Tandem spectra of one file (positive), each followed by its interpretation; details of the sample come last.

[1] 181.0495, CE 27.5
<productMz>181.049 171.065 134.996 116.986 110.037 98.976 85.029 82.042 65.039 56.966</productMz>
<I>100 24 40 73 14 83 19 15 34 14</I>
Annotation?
Ion formula C9H9O4+; adduct and structure open. Some main peaks are unassigned, so the spectrum may be mixed.

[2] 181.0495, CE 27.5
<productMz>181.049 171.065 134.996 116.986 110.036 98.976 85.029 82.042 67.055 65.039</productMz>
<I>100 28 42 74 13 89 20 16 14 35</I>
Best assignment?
Ion formula C9H9O4+; adduct and structure open. Some main peaks are unassigned, so the spectrum may be mixed.

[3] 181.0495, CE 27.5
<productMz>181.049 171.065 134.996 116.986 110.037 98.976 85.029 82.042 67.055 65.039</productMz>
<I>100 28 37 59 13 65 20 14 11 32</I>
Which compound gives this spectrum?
Ion formula C9H9O4+; adduct and structure open. Some main peaks are unassigned, so the spectrum may be mixed.

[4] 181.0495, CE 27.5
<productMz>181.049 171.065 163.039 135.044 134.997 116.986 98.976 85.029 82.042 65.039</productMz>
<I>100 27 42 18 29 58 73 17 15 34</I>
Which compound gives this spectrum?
Ion formula C9H9O4+; adduct and structure open. Confidence 1.00.
Peak assignments: m/z 65.039 C5H5+; m/z 85.029 C4H5O2+; m/z 135.044 C8H7O2+; m/z 163.039 C9H7O3+; m/z 181.049 precursor

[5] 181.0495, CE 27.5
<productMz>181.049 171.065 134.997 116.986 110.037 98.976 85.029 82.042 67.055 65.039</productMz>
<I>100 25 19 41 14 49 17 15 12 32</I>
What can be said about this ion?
Ion formula C9H9O4+; adduct and structure open.

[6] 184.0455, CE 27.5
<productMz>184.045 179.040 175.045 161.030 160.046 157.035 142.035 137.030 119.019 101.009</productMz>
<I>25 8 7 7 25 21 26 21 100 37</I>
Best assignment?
Mass differences fit HCN to 157.035, C2H2O to 142.035. Formula: undetermined. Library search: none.

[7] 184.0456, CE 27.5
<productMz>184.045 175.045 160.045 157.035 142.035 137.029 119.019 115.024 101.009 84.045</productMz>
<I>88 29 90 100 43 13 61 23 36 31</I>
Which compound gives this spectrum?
Mass differences fit HCN to 157.035, C2H2O to 142.035. Formula: undetermined. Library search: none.

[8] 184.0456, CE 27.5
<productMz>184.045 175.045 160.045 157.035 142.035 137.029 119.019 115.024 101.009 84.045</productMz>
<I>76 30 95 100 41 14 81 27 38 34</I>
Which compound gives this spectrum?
Mass differences fit HCN to 157.035, C2H2O to 142.035. Formula: undetermined. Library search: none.

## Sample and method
Organism listed for the study: Scutellaria barbata
Acquired on: Q Exactive
Project: Reference metabolome of Scutellaria barbata, several tissues, redundant spectra removed
